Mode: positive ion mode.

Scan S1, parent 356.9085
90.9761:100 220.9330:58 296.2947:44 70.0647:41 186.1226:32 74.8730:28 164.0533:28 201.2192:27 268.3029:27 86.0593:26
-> No confident formula. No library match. tR 582 s. Collision energy 35.

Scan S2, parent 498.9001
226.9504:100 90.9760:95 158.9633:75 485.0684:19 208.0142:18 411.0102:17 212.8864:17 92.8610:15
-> Probably not a sample metabolite as such: salt cluster ion, C7H3O10F6Na6+. tR 583 s. Collision energy 35.

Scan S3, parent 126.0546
126.0544:100[C6H8NO2+ (precursor)] 84.9592:24 56.9644:13 81.0331:9[C5H5O+ (CH3NO lost)] 80.0491:8[C5H6N+ (CH2O2 lost)] 108.0438:8[C6H6NO+ (H2O lost)] 71.0124:8[C3H3O2+ (C3H5N lost)] 53.0383:7[C4H5+ (C2H3NO2 lost)] 56.0492:6[C3H6N+ (C3H2O2 lost)] 102.9697:5
-> C6H8NO2+; most likely C6H7NO2 as [M+H]+. No structure assigned. tR 583 s. Collision energy 35.
Ranked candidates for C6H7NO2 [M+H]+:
  7-methyl-4H-1,4-oxazepin-5-one, CC1=CC(=O)NC=CO1 0.09
  2-methyl-4H-1,4-oxazepin-5-one, CC1=CNC(=O)C=CO1 0.06
  Cc1occc(=O)c1N (in silico) 0.04
  2-methyl-1,4-oxazepin-6-ol, CC1=CN=CC(O)=CO1 0.03
  Cc1c(N)occc1=O (in silico) 0.03
  none of these 0.75

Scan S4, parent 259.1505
259.1505:100[C9H19N6O3+ (precursor)] 70.0647:55[C4H8N+ (C5H11N5O3 lost)] 115.0860:33[C5H11N2O+ (C4H8N4O2 lost)] 95.0600:30[C5H7N2+ (C4H12N4O3 lost)] 65.9188:28 185.1020:27[C7H13N4O2+ (C2H6N2O lost)] 214.1295:23[C8H16N5O2+ (CH3NO lost)] 101.1217:22 242.0038:21 61.9386:20
-> Ion formula probably C9H19N6O3+. This scan alone may not settle the call. tR 583 s. Collision energy 35.

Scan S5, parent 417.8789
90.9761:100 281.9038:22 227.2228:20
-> Likely inorganic or metal-containing ion. This scan alone may not settle the call. tR 583 s. Collision energy 35.

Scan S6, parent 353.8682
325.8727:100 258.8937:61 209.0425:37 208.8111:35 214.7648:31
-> Likely inorganic or metal-containing ion. tR 584 s. Collision energy 35.

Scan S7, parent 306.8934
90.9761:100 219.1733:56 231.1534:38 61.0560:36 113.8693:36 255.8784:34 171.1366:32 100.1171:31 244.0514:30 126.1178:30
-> Likely inorganic or metal-containing ion. This scan alone may not settle the call. tR 584 s. Collision energy 35.

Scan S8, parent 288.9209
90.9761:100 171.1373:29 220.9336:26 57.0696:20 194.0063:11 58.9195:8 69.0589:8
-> No confident formula. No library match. tR 584 s. Collision energy 35.

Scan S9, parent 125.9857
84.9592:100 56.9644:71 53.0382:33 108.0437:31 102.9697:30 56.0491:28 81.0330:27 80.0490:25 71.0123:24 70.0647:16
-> No confident formula. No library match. The spectrum may be mixed. tR 585 s. Collision energy 35.

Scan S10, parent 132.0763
90.0545:100[C3H8NO2+ (CH2N2 lost)] 132.0761:49[C4H10N3O2+ (precursor)] 86.0960:6 87.0549:4 114.0655:2
-> [M+H]+ of C4H9N3O2, probably Creatine, CN(CC(=O)O)C(=N)N. Class: Carboxylic acids and derivatives. tR 585 s. Collision energy 35.
Ranked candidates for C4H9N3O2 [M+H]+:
  Creatine, CN(CC(=O)O)C(=N)N 0.88
  none of these 0.12

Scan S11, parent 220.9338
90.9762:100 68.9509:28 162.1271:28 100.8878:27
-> Likely inorganic or metal-containing ion. tR 585 s. Collision energy 35.

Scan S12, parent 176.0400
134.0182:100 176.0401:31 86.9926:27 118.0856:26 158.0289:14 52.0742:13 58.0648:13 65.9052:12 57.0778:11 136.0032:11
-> Losses from the precursor: H2O to 158.0289. No confident formula. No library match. tR 586 s. Collision energy 35.

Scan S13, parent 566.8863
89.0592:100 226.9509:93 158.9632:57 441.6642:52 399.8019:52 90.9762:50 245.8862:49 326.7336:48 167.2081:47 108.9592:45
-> Likely inorganic or metal-containing ion. The spectrum may be mixed. tR 586 s. Collision energy 35.

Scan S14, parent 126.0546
126.0543:100[C6H8NO2+ (precursor)] 84.9592:23 56.9644:15 53.0382:9[C4H5+ (C2H3NO2 lost)] 81.0330:8[C5H5O+ (CH3NO lost)] 102.9697:8 56.0491:7[C3H6N+ (C3H2O2 lost)] 80.0490:7[C5H6N+ (CH2O2 lost)] 71.0123:6[C3H3O2+ (C3H5N lost)] 108.0439:5[C6H6NO+ (H2O lost)]
-> C6H8NO2+; most likely C6H7NO2 as [M+H]+. No structure assigned. tR 586 s. Collision energy 35.
Ranked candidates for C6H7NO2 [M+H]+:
  7-methyl-4H-1,4-oxazepin-5-one, CC1=CC(=O)NC=CO1 0.09
  2-methyl-4H-1,4-oxazepin-5-one, CC1=CNC(=O)C=CO1 0.06
  Cc1occc(=O)c1N (in silico) 0.04
  2-methyl-1,4-oxazepin-6-ol, CC1=CN=CC(O)=CO1 0.03
  Cc1c(N)occc1=O (in silico) 0.03
  none of these 0.75

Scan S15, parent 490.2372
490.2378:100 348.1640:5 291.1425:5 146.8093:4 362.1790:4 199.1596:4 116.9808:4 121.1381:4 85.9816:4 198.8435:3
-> Ion formula probably C20H33N7NaO6+. Another ion of the same compound would help confirm this. tR 587 s. Collision energy 35.

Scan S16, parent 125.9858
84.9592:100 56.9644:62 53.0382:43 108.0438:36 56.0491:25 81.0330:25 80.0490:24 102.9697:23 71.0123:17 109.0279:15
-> No confident formula. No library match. The spectrum may be mixed. tR 588 s. Collision energy 35.

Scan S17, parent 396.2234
127.0859:100[C6H11N2O+] 70.0646:69[C4H8N+] 242.1504:54 311.0549:46
-> C18H30N5O5+; most likely C18H29N5O5 as [M+H]+. No structure assigned. Class: Carboxylic acids and derivatives. This scan alone may not settle the call. tR 589 s. Collision energy 35.
Ranked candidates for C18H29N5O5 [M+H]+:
  NCC(=O)N1CCCC1C(=O)N1CC(O)CC1C(=O)NCC(=O)N1CCCC1 (in silico) 0.12
  none of these 0.88

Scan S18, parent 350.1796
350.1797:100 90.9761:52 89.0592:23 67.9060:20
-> Ion formula probably C14H25N5NaO4+. Another ion of the same compound would help confirm this. The spectrum may be mixed. tR 590 s. Collision energy 35.

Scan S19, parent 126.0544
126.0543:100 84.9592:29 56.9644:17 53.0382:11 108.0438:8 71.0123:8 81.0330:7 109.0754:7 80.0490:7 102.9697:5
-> C6H8NO2+; most likely C6H7NO2 as [M+H]+. No structure assigned. tR 590 s. Collision energy 35.

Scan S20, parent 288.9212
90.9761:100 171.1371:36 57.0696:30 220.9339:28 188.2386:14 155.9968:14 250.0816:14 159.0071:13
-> No confident formula. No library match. tR 591 s. Collision energy 35.

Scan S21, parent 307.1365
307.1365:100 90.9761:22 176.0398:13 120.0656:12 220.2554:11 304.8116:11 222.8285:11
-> Ion formula probably C12H20N4NaO4+. This scan alone may not settle the call. tR 591 s. Collision energy 35.

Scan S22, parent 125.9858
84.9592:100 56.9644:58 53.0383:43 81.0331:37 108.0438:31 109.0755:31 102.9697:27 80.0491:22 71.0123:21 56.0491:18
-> No confident formula. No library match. The spectrum may be mixed. tR 592 s. Collision energy 35.

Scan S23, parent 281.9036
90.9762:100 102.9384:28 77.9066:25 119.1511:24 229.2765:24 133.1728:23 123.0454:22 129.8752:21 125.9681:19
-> Likely inorganic or metal-containing ion. tR 592 s. Collision energy 35.

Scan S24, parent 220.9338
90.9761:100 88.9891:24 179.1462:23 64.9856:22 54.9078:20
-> Likely inorganic or metal-containing ion. tR 592 s. Collision energy 35.

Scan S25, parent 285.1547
70.0647:100[C4H8N+] 115.0860:91[C5H11N2O+ (C7H10N2O3 lost)] 86.0596:82[C4H8NO+ (C8H13N3O3 lost)] 261.1456:47 149.1270:46[C6H17N2O2+ (C6H4N2O2 lost)] 207.2598:46
-> Ion formula probably C12H21N4O4+. tR 592 s. Collision energy 35.
Ranked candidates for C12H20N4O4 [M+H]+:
  CC(=O)NC(C)C(=O)NCC(=O)N1CCCC1C(N)=O (in silico) 0.16
  none of these 0.84

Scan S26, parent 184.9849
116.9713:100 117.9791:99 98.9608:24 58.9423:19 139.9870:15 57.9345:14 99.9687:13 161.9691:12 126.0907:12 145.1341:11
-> Likely inorganic or metal-containing ion. tR 593 s. Collision energy 35.

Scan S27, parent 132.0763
90.0545:100[C3H8NO2+ (CH2N2 lost)] 132.0761:52[C4H10N3O2+ (precursor)] 86.0959:17 87.0549:6[C3H7N2O+ (CH3NO lost)] 123.0714:4 77.0880:3
-> [M+H]+ of C4H9N3O2, probably Creatine, CN(CC(=O)O)C(=N)N. Class: Carboxylic acids and derivatives. tR 593 s. Collision energy 35.
Ranked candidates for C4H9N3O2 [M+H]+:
  Creatine, CN(CC(=O)O)C(=N)N 0.88
  none of these 0.12

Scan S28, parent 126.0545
126.0544:100[C6H8NO2+ (precursor)] 84.9592:28 56.9644:13 81.0330:10[C5H5O+ (CH3NO lost)] 53.0382:10[C4H5+ (C2H3NO2 lost)] 108.0438:8[C6H6NO+ (H2O lost)] 71.0123:8[C3H3O2+ (C3H5N lost)] 80.0490:8[C5H6N+ (CH2O2 lost)] 102.9697:7 56.0492:5[C3H6N+ (C3H2O2 lost)]
-> C6H8NO2+; most likely C6H7NO2 as [M+H]+. No structure assigned. tR 594 s. Collision energy 35.
Ranked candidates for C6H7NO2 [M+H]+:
  7-methyl-4H-1,4-oxazepin-5-one, CC1=CC(=O)NC=CO1 0.09
  2-methyl-4H-1,4-oxazepin-5-one, CC1=CNC(=O)C=CO1 0.06
  Cc1occc(=O)c1N (in silico) 0.04
  2-methyl-1,4-oxazepin-6-ol, CC1=CN=CC(O)=CO1 0.03
  Cc1c(N)occc1=O (in silico) 0.03
  none of these 0.75

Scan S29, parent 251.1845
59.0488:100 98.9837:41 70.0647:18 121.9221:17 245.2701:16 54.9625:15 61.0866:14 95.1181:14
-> No confident formula. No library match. The spectrum may be mixed. tR 594 s. Collision energy 35.

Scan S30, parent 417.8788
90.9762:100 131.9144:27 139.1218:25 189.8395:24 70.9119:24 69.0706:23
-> Likely inorganic or metal-containing ion. tR 594 s. Collision energy 35.

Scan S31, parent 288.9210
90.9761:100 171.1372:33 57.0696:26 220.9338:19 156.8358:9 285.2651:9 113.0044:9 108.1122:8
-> No confident formula. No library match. tR 594 s. Collision energy 35.

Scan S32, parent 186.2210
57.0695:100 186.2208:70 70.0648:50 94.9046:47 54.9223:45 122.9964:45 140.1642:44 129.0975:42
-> Ion formula C12H28N+; adduct and structure open. Much of the strong signal is not assigned to this ion. tR 594 s. Collision energy 35.

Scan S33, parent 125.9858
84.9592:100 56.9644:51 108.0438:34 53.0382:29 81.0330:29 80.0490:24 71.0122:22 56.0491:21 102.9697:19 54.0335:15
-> No confident formula. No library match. The spectrum may be mixed. tR 595 s. Collision energy 35.

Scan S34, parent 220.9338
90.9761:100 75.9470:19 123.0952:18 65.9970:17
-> Likely inorganic or metal-containing ion. tR 595 s. Collision energy 35.

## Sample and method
Organism: Homo sapiens
Acquired on: Obitrap ID-X Tribrid
Decomposition stage: Fresh
Clinical group: deceased body donor
Time: 2-10 days (fresh, pre-placement)
Material: tibial bone
Method: HILIC, positive ESI, metabolomics
Title: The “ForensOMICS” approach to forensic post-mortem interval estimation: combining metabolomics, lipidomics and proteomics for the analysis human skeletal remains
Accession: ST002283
